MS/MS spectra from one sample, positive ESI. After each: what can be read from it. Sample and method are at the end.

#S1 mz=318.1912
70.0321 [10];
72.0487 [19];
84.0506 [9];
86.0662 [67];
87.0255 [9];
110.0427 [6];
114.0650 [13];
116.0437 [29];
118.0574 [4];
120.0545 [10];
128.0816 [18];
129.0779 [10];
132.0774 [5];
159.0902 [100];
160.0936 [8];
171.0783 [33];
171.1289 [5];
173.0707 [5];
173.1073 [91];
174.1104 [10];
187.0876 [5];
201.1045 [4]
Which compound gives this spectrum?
Low-mass fragments fit 173.1073 C11H13N2+, 128.0816 C5H10N3O+. Retention time: 2.0 min.

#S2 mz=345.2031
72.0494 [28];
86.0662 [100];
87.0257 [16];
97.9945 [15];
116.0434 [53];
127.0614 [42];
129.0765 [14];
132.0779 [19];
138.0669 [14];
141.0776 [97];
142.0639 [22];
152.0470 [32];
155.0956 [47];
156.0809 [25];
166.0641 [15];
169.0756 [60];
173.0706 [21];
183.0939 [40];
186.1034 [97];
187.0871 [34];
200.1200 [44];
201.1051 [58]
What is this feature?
Unassigned. Retention time: 2.0 min.

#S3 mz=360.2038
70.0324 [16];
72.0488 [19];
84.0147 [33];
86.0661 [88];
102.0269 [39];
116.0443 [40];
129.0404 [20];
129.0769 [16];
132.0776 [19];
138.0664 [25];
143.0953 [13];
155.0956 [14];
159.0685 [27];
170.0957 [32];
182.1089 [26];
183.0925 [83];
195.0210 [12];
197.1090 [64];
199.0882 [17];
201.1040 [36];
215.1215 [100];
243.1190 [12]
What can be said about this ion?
Low-mass fragments fit 170.0957 C12H12N+. Retention time: 2.0 min.

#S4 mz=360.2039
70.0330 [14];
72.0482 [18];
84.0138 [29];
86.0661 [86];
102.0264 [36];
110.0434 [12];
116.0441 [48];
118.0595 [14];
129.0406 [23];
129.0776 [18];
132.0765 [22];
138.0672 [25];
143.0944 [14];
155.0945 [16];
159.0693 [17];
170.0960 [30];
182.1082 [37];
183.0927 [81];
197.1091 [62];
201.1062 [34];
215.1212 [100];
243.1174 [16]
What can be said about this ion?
Low-mass fragments fit 170.0960 C12H12N+. Retention time: 2.1 min.

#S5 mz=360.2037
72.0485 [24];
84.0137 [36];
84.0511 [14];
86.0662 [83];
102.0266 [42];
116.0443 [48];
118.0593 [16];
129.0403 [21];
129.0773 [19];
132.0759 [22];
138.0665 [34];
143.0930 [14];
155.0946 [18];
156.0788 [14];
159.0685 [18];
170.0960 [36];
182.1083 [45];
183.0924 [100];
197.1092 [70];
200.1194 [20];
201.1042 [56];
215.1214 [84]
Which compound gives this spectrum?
Low-mass fragments fit 170.0960 C12H12N+. Retention time: 2.1 min.

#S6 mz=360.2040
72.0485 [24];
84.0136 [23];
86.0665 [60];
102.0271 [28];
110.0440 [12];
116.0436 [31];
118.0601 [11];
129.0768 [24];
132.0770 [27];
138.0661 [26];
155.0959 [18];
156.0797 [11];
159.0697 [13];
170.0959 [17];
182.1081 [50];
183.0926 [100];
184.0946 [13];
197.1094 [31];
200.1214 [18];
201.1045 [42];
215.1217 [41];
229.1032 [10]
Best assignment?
Low-mass fragments fit 170.0959 C12H12N+, 138.0661 C6H8N3O+. Retention time: 2.1 min.

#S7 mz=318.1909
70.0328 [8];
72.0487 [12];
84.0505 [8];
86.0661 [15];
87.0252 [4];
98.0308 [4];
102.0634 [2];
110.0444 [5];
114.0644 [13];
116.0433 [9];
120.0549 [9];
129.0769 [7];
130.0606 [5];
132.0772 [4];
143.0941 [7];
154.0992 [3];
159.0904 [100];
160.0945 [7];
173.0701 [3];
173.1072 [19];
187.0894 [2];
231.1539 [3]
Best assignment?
Low-mass fragments fit 173.1072 C11H13N2+, 120.0549 C6H6N3+. Retention time: 2.2 min.

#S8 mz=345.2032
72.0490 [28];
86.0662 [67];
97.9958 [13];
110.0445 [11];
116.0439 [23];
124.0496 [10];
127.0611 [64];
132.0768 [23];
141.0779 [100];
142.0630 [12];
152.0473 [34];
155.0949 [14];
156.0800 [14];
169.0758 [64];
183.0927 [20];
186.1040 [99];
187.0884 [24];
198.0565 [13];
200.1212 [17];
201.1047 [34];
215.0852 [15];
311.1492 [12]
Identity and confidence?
Low-mass fragments fit 156.0800 C11H10N+. Retention time: 2.2 min.

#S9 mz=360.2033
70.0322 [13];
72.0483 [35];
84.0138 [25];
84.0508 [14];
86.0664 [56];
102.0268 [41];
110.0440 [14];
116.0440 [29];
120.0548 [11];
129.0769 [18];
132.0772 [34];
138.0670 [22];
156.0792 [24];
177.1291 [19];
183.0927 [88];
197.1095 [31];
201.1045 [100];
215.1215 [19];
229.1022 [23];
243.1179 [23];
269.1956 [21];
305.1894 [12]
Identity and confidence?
Low-mass fragments fit 120.0548 C6H6N3+. Retention time: 2.3 min.

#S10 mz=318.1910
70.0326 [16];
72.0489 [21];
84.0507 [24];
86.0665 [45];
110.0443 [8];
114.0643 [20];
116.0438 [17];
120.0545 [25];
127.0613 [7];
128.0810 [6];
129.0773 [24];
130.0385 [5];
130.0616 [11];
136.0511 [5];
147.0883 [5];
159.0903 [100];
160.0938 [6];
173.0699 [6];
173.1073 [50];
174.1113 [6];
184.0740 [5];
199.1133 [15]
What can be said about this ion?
Low-mass fragments fit 173.1073 C11H13N2+, 128.0810 C5H10N3O+. Retention time: 2.3 min.

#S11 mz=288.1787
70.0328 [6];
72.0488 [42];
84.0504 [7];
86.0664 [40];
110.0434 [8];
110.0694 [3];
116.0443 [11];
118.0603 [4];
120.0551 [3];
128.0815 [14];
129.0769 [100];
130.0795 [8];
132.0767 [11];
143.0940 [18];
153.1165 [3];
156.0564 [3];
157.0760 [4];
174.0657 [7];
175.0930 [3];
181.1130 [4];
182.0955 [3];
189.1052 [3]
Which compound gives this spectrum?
Likely magnesium adduct ion: MgC13H28O5+. Confidence 0.64. Retention time: 2.3 min.

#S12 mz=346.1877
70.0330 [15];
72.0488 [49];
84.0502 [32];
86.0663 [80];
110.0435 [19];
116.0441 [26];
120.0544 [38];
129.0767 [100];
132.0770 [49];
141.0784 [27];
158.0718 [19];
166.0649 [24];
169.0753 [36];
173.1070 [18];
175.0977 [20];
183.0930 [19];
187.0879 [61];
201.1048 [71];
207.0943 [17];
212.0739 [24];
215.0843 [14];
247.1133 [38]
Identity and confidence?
Low-mass fragments fit 173.1070 C11H13N2+. Retention time: 2.5 min.

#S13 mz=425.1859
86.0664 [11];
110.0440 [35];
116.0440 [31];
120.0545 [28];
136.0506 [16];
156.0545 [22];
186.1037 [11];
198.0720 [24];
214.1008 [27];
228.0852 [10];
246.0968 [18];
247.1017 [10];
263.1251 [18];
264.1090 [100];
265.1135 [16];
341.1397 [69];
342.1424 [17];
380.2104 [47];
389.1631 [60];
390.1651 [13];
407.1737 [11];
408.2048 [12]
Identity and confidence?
Losses from the precursor: H2O to 407.1737, 2 H2O to 389.1631. Retention time: 2.5 min.

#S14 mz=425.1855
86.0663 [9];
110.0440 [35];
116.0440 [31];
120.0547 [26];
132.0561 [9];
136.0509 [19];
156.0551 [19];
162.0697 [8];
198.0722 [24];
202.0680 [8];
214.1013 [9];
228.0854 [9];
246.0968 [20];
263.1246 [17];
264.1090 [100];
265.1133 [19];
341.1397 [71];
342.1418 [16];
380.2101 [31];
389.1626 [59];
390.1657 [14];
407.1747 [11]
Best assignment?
Losses from the precursor: H2O to 407.1747, 2 H2O to 389.1626. Low-mass fragments fit 156.0551 C9H6N3+. Retention time: 2.5 min.

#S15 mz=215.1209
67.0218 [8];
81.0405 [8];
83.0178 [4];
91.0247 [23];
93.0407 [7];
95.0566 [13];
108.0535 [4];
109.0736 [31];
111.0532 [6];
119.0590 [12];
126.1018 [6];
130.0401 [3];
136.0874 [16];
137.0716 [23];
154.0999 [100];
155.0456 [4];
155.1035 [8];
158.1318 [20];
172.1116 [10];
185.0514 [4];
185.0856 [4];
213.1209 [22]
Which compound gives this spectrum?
No confident match or formula. Retention time: 2.7 min.

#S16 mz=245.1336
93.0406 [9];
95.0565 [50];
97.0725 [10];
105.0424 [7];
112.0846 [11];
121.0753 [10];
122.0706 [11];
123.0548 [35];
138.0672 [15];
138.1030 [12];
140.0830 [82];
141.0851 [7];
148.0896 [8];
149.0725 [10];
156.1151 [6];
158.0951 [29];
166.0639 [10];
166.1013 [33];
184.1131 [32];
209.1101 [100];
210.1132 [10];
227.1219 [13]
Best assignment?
Losses from the precursor: H2O to 227.1219. Retention time: 2.8 min.

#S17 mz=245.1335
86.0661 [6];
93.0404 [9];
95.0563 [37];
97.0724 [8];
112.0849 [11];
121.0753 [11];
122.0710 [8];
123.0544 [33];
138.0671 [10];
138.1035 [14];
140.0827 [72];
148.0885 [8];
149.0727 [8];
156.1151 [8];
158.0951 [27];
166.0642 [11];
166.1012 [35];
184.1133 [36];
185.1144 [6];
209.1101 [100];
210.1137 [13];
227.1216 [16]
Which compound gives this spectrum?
Losses from the precursor: H2O to 227.1216. Retention time: 2.8 min.

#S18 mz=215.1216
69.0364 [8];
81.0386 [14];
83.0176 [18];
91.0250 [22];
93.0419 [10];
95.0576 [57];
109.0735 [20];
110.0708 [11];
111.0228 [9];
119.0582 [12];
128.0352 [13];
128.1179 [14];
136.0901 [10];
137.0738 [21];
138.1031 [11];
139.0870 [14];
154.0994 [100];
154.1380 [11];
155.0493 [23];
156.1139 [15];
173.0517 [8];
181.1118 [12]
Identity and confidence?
Losses from the precursor: C6H6 to 137.0738. Low-mass fragments fit 139.0870 C7H11N2O+. Retention time: 2.9 min.

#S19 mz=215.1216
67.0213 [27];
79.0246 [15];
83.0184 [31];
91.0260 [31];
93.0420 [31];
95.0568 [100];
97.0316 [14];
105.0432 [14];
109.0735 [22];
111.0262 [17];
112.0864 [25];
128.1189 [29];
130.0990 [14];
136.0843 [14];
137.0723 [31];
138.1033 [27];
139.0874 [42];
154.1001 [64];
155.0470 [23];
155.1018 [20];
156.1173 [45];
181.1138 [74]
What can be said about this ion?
Low-mass fragments fit 139.0874 C7H11N2O+. Retention time: 2.9 min.

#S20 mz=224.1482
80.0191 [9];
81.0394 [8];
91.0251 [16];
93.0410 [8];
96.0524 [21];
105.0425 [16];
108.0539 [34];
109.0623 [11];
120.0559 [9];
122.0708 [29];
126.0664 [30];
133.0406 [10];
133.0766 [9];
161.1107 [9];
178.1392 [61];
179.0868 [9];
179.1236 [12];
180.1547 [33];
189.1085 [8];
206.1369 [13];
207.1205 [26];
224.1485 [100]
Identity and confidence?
Losses from the precursor: NH3 to 207.1205, H2O to 206.1369. Low-mass fragments fit 122.0708 C6H8N3+. Retention time: 3.0 min.

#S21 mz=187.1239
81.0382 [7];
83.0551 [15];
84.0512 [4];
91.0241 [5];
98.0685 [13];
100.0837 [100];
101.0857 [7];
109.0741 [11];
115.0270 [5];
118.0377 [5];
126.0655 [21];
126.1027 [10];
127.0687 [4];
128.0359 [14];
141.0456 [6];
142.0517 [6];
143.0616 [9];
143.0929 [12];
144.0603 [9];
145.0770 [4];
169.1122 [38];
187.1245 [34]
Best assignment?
Losses from the precursor: H2O to 169.1122. Retention time: 3.2 min.

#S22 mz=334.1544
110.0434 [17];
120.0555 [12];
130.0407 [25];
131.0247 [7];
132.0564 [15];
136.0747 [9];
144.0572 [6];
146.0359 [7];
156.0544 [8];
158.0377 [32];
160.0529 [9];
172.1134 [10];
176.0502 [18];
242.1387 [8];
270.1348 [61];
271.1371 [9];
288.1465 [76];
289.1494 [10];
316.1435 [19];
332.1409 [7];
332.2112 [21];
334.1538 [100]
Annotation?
Losses from the precursor: H2O to 316.1435. Low-mass fragments fit 120.0555 C6H6N3+. Retention time: 3.2 min.

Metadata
Organism or sample type: Clitopilus prunulus
Instrument: impact HD
Setting: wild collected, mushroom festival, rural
Extract: methanol
Material: mushroom fruiting body tissue
Project: Mount Pisgah Mushrooms 2019 Samples
